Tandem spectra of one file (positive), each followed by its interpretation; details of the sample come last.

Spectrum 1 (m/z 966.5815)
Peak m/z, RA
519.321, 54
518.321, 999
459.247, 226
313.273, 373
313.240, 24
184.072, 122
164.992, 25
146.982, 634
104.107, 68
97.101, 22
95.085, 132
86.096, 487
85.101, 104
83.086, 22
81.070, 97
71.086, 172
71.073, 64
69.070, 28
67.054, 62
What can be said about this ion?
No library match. No formula scored well. Small ions: 104.107 C5H14NO+, 95.085 C7H11+, 86.096 C5H12N+, 85.101 C6H13+, 81.070 C6H9+, 71.086 C5H11+, 67.054 C5H7+. CE 27.5.

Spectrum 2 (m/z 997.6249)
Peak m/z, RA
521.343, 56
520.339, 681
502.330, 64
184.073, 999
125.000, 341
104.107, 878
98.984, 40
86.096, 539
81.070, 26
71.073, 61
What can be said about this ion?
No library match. No formula scored well. Small ions: 104.107 C5H14NO+, 86.096 C5H12N+. CE 27.5.

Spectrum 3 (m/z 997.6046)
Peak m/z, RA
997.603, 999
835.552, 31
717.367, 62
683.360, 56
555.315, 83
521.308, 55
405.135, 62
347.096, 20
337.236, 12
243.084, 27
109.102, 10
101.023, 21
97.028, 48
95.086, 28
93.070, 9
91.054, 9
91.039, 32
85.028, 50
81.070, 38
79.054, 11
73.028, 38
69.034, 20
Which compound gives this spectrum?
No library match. No formula scored well. Mass differences fit C6H10O5 to 835.552. Small ions: 109.102 C8H13+, 101.023 C4H5O3+, 97.028 C5H5O2+, 95.086 C7H11+, 93.070 C7H9+, 91.054 C7H7+, 91.039 C3H7O3+, 85.028 C4H5O2+, 81.070 C6H9+, 79.054 C6H7+, 73.028 C3H5O2+, 69.034 C4H5O+. CE 27.5.

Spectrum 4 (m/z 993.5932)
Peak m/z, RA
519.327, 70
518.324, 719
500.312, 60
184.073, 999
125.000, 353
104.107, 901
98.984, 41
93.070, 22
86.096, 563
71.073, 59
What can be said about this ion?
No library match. No formula scored well. Small ions: 104.107 C5H14NO+, 86.096 C5H12N+. CE 27.5.

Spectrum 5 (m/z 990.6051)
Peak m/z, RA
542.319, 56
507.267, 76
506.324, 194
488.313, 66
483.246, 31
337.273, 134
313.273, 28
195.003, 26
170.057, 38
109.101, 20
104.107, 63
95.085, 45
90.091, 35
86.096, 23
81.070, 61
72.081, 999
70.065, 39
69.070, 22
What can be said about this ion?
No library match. No formula scored well. Small ions: 104.107 C5H14NO+, 81.070 C6H9+, 72.081 C4H10N+. CE 27.5.

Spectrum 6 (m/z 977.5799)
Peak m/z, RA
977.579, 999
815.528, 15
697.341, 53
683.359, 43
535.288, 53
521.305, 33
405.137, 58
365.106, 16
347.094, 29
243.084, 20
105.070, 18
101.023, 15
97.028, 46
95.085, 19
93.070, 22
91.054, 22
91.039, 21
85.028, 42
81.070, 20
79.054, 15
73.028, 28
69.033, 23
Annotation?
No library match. No formula scored well. Mass differences fit C6H10O5 to 815.528. Small ions: 105.070 C8H9+, 101.023 C4H5O3+, 97.028 C5H5O2+, 95.085 C7H11+, 93.070 C7H9+, 91.054 C7H7+, 91.039 C3H7O3+, 85.028 C4H5O2+, 81.070 C6H9+, 79.054 C6H7+, 73.028 C3H5O2+, 69.033 C4H5O+. CE 27.5.

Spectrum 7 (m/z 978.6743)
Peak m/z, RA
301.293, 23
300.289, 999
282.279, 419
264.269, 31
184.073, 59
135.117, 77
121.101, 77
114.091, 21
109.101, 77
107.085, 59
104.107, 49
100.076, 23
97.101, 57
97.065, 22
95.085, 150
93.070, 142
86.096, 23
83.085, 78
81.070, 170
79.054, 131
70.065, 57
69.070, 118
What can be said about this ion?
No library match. No formula scored well. Small ions: 135.117 C10H15+, 121.101 C9H13+, 109.101 C8H13+, 107.085 C8H11+, 97.101 C7H13+, 95.085 C7H11+, 93.070 C7H9+, 83.085 C6H11+, 81.070 C6H9+, 79.054 C6H7+, 70.065 C4H8N+, 69.070 C5H9+. CE 27.5.

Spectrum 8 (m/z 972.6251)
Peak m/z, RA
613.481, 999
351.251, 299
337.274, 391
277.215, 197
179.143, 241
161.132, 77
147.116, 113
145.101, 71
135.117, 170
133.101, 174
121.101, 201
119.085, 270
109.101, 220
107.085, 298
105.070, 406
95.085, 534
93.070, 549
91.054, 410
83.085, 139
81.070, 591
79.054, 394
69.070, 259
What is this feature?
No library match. No formula scored well. Small ions: 161.132 C12H17+, 147.116 C11H15+, 145.101 C11H13+, 135.117 C10H15+, 133.101 C10H13+, 121.101 C9H13+, 119.085 C9H11+, 109.101 C8H13+, 107.085 C8H11+, 105.070 C8H9+, 95.085 C7H11+, 93.070 C7H9+, 91.054 C7H7+, 83.085 C6H11+, 81.070 C6H9+, 79.054 C6H7+, 69.070 C5H9+. CE 27.5.

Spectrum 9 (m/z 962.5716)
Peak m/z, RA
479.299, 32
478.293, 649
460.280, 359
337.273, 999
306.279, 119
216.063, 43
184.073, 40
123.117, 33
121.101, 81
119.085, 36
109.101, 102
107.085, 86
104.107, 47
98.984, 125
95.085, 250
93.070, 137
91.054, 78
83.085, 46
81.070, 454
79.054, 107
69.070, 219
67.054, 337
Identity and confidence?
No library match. No formula scored well. Small ions: 121.101 C9H13+, 109.101 C8H13+, 107.085 C8H11+, 95.085 C7H11+, 93.070 C7H9+, 91.054 C7H7+, 81.070 C6H9+, 79.054 C6H7+, 69.070 C5H9+, 67.054 C5H7+. CE 27.5.

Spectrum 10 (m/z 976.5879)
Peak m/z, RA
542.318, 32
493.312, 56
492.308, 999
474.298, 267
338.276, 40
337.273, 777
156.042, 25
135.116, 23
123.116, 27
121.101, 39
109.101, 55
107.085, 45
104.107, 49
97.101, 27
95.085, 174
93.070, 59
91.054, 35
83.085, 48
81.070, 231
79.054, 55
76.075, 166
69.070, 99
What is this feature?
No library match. No formula scored well. Small ions: 109.101 C8H13+, 95.085 C7H11+, 93.070 C7H9+, 81.070 C6H9+, 79.054 C6H7+, 76.075 C3H10NO+, 69.070 C5H9+. CE 27.5.

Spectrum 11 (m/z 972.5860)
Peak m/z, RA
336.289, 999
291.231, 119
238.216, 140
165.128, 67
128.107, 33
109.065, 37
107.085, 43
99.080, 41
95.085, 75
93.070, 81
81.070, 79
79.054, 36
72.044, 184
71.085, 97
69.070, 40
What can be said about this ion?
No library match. No formula scored well. Small ions: 165.128 C11H17O+, 95.085 C7H11+, 93.070 C7H9+, 81.070 C6H9+, 72.044 C3H6NO+, 71.085 C5H11+. CE 27.5.

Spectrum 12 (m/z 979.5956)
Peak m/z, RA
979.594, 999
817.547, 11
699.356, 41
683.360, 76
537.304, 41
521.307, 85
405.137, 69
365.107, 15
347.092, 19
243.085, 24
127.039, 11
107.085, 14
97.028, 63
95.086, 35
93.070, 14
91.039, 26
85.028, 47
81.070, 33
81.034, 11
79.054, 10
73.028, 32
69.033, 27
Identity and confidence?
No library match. No formula scored well. Small ions: 127.039 C6H7O3+, 107.085 C8H11+, 97.028 C5H5O2+, 95.086 C7H11+, 93.070 C7H9+, 91.039 C3H7O3+, 85.028 C4H5O2+, 81.070 C6H9+, 81.034 C5H5O+, 79.054 C6H7+, 73.028 C3H5O2+, 69.033 C4H5O+. CE 27.5.

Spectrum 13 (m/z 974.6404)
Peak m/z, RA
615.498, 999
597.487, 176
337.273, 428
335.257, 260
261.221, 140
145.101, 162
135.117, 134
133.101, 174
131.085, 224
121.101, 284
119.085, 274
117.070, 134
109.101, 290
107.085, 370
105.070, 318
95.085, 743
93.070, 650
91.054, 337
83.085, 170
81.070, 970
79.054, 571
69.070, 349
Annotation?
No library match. No formula scored well. Small ions: 145.101 C11H13+, 135.117 C10H15+, 133.101 C10H13+, 131.085 C10H11+, 121.101 C9H13+, 119.085 C9H11+, 117.070 C9H9+, 109.101 C8H13+, 107.085 C8H11+, 105.070 C8H9+, 95.085 C7H11+, 93.070 C7H9+, 91.054 C7H7+, 83.085 C6H11+, 81.070 C6H9+, 79.054 C6H7+, 69.070 C5H9+. CE 27.5.

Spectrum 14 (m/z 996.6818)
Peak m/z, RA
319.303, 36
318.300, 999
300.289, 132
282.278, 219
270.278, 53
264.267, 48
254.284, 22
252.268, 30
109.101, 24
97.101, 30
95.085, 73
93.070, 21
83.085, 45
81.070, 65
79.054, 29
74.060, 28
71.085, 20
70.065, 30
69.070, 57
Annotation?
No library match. No formula scored well. Small ions: 95.085 C7H11+, 81.070 C6H9+, 69.070 C5H9+. CE 27.5.

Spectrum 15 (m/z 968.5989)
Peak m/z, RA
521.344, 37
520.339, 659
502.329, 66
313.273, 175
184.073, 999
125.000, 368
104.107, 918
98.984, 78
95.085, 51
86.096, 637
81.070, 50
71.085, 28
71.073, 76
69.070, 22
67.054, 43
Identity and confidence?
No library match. No formula scored well. Small ions: 104.107 C5H14NO+, 95.085 C7H11+, 86.096 C5H12N+. CE 27.5.

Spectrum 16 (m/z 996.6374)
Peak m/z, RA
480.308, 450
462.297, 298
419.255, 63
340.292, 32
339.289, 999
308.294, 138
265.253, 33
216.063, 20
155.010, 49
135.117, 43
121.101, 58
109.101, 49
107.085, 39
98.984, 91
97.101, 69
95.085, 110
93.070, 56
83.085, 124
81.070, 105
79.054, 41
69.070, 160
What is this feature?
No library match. No formula scored well. Small ions: 121.101 C9H13+, 97.101 C7H13+, 95.085 C7H11+, 93.070 C7H9+, 83.085 C6H11+, 81.070 C6H9+, 69.070 C5H9+. CE 27.5.

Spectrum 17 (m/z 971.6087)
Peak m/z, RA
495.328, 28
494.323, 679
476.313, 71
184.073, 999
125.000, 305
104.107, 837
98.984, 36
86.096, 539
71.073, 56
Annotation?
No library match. No formula scored well. Small ions: 104.107 C5H14NO+, 86.096 C5H12N+. CE 27.5.

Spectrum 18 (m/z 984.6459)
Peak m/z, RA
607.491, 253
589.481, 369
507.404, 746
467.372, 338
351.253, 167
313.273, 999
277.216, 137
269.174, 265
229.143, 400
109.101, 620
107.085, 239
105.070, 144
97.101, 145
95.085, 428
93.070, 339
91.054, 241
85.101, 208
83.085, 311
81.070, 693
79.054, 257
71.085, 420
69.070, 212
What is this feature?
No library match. No formula scored well. Small ions: 109.101 C8H13+, 107.085 C8H11+, 105.070 C8H9+, 97.101 C7H13+, 95.085 C7H11+, 93.070 C7H9+, 91.054 C7H7+, 85.101 C6H13+, 83.085 C6H11+, 81.070 C6H9+, 79.054 C6H7+, 71.085 C5H11+, 69.070 C5H9+. CE 27.5.

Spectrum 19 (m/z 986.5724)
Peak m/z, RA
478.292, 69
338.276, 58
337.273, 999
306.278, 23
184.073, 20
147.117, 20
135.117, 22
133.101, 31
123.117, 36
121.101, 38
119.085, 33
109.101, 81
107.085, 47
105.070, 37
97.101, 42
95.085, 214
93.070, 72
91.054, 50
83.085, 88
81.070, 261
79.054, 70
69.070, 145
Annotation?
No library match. No formula scored well. Small ions: 109.101 C8H13+, 95.085 C7H11+, 93.070 C7H9+, 83.085 C6H11+, 81.070 C6H9+, 79.054 C6H7+, 69.070 C5H9+. CE 27.5.

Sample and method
Source given for the study: Triticum aestivum
MS platform: Q Exactive
Data set: Reference metabolome of Triticum aestivum, several tissues, redundant spectra removed
